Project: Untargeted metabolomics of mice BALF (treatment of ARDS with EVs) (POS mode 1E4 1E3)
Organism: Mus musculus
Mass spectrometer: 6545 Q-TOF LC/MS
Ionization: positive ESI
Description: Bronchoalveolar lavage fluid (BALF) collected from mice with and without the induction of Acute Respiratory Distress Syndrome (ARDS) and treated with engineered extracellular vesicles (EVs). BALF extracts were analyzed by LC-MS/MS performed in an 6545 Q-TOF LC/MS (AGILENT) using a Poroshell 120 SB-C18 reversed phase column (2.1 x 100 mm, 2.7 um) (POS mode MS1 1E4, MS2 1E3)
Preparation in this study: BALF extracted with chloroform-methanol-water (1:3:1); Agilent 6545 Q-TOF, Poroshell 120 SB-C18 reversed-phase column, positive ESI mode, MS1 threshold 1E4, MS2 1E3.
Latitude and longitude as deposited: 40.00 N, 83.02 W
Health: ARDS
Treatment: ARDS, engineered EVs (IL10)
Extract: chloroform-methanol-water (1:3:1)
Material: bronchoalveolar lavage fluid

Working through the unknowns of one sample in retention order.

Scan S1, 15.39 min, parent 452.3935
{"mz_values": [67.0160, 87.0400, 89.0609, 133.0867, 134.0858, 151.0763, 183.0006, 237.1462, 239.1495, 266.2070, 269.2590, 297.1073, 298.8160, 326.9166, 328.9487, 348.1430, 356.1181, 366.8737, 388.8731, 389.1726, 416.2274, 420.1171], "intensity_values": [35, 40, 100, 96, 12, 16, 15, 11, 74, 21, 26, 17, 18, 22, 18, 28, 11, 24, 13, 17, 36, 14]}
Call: Ion formula probably C24H54NO6+.

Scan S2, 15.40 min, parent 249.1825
{"mz_values": [57.0693, 71.0868, 81.0668, 88.9753, 116.9320, 137.0585, 139.0326, 144.9720, 146.8803, 151.0742, 166.8976, 174.2124, 175.1127, 177.0865, 193.1218, 193.1780, 216.9361, 231.2077, 249.1837], "intensity_values": [62, 6, 3, 6, 13, 11, 4, 6, 3, 8, 1, 1, 3, 5, 100, 2, 6, 3, 100], "annotation": ["C4H9+", "", "", "", "", "C8H9O2+", "", "", "", "C9H11O2+ loss of C7H14", "", "", "", "", "C12H17O2+ loss of C4H8", "", "", "", "precursor"]}
Call: Ion C16H25O2+, likely [M+H]+ of C16H24O2; structure open. This scan alone may not settle the call.
Chance of each structure for C16H24O2 [M+H]+: 3',5'-Bis(tert-butyl)-4'-hydroxyacetophenone, CC(=O)c1cc(C(C)(C)C)c(O)c(C(C)(C)C)c1 (0.11); something else (0.89)

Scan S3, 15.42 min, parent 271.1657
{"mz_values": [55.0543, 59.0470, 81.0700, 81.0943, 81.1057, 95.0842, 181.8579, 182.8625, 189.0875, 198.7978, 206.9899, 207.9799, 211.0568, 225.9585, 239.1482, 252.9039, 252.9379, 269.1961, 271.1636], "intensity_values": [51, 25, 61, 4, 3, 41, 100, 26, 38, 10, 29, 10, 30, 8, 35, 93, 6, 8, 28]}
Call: Ion formula probably C16H24NaO2+. Another ion of the same compound would help confirm this. Some main peaks are unassigned, so the spectrum may be mixed.

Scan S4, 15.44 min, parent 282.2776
{"mz_values": [57.0696, 69.0689, 71.0848, 83.0514, 83.0850, 86.0589, 97.0614, 97.0997, 100.0733, 107.0849, 109.1015, 111.0806, 114.0904, 121.1006, 123.1142, 135.1175, 139.1112, 139.1469, 182.0410, 231.9121, 232.0306, 265.2500], "intensity_values": [36, 100, 25, 11, 58, 28, 15, 43, 26, 15, 15, 11, 25, 35, 19, 20, 16, 11, 28, 12, 11, 17], "annotation": ["C4H9+", "C5H9+", "C5H11+", "", "C6H11+", "C4H8NO+", "", "C7H13+", "", "C8H11+", "C8H13+", "C7H11O+", "C6H12NO+", "C9H13+", "", "C10H15+", "C9H15O+", "C10H19+", "", "", "", "C18H33O+ loss of NH3"]}
Call: Tentatively the lipid FA 18:1 amide (C18H35NO, [M+H]+).

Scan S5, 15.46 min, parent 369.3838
{"mz_values": [57.0685, 71.0859, 74.0570, 85.1004, 107.0852, 111.0434, 117.0343, 130.1588, 131.1571, 171.0525, 173.1635, 175.0480, 214.2502, 218.1921, 278.1382, 282.1427, 323.2256, 337.1902, 351.2632, 369.3843], "intensity_values": [5, 2, 3, 3, 1, 2, 2, 25, 1, 3, 2, 1, 14, 2, 1, 2, 2, 2, 2, 100], "annotation": ["C4H9+", "C5H11+", "", "C6H13+", "", "", "", "C8H20N+", "", "", "C9H21N2O+", "", "", "", "", "", "", "", "", "precursor"]}
Call: Ion formula probably C23H49N2O+. This scan alone may not settle the call.

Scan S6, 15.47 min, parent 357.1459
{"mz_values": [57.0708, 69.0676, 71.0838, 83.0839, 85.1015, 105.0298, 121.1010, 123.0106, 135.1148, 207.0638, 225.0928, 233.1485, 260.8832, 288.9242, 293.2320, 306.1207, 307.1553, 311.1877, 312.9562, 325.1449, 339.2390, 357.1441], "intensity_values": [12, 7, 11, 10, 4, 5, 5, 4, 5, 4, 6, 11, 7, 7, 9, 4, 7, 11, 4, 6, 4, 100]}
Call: No confident formula. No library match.

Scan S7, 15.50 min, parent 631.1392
{"mz_values": [57.0694, 73.0266, 80.9466, 103.0743, 168.1052, 172.0984, 195.0004, 207.0641, 235.1548, 237.0750, 239.1278, 331.0334, 353.2589, 365.1310, 373.0362, 385.1702, 429.1115, 430.1106, 496.2139, 498.9469, 598.4903, 631.1382], "intensity_values": [2, 2, 2, 5, 7, 3, 3, 31, 2, 25, 2, 2, 10, 3, 2, 2, 5, 2, 2, 6, 2, 100], "annotation": ["C4H9+", "", "", "C5H11O2+", "", "", "", "C11H11O4+", "", "C12H13O5+", "C13H19O4+", "", "", "", "", "", "", "", "", "", "", "precursor"]}
Call: Ion C31H28NaO13+, likely [M+Na]+ of C31H28O13; structure open. Another ion of the same compound would help confirm this.

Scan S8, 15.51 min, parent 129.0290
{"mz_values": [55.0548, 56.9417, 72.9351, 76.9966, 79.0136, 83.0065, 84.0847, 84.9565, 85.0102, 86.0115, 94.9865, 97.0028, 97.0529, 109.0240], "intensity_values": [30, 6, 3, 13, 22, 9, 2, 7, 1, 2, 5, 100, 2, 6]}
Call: Neutral losses: CH4O to 97.0028. No confident formula. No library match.

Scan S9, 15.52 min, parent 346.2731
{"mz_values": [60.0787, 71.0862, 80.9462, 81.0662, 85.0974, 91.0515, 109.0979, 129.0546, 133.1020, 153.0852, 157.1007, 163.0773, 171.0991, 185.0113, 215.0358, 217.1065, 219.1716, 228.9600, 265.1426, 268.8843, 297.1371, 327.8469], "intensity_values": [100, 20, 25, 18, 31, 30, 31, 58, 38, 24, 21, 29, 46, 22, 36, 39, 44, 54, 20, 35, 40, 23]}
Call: Ion formula probably C22H36NO2+. This scan alone may not settle the call. Some main peaks are unassigned, so the spectrum may be mixed.

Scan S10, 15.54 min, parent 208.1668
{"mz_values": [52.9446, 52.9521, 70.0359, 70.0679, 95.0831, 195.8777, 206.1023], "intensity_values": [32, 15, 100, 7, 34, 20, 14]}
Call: Ion formula C11H23NNaO+; adduct and structure open. Another ion of the same compound would help confirm this. Some main peaks are unassigned, so the spectrum may be mixed.

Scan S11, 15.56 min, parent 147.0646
{"mz_values": [68.9803, 68.9951, 87.0211, 101.0072, 101.1242, 102.9946, 111.0438, 114.9858, 116.9648, 129.0533, 129.1149, 138.9305, 147.0644], "intensity_values": [15, 4, 5, 8, 3, 6, 5, 27, 10, 100, 2, 8, 31], "annotation": ["", "", "", "", "", "", "C6H7O2+ loss of 2 H2O", "", "", "C6H9O3+ loss of H2O", "", "", "precursor"]}
Call: Ion C6H11O4+, likely [M+H]+ of C6H10O4; structure open.

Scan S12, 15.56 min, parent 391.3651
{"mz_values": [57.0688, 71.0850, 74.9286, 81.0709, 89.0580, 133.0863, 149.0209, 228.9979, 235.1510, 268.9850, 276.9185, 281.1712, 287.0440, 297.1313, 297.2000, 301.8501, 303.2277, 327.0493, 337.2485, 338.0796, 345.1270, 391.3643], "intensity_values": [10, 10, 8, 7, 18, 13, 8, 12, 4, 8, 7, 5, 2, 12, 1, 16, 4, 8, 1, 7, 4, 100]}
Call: Ion formula probably C23H48N2NaO+. Another ion of the same compound would help confirm this.

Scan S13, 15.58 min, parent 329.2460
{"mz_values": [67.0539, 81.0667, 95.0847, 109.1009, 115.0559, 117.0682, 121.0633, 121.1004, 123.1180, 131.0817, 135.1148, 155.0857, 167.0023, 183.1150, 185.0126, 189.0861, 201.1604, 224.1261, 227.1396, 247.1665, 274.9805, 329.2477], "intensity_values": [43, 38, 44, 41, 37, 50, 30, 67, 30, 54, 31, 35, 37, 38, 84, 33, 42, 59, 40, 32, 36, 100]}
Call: Ion formula C22H33O2+; adduct and structure open. Some main peaks are unassigned, so the spectrum may be mixed.

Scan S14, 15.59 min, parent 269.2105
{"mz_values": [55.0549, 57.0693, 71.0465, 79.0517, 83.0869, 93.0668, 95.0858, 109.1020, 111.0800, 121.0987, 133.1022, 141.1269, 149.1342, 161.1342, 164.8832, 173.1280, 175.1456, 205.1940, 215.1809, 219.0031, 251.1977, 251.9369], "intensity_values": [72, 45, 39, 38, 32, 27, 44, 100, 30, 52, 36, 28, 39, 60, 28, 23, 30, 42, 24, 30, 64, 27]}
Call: Ion formula C16H29O3+; adduct and structure open.

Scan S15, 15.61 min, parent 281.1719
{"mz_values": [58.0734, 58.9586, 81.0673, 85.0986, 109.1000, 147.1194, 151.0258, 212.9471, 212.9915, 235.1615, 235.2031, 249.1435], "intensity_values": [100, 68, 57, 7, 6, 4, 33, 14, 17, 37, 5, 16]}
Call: Ion formula probably C14H26NaO4+. This scan alone may not settle the call. Some main peaks are unassigned, so the spectrum may be mixed.
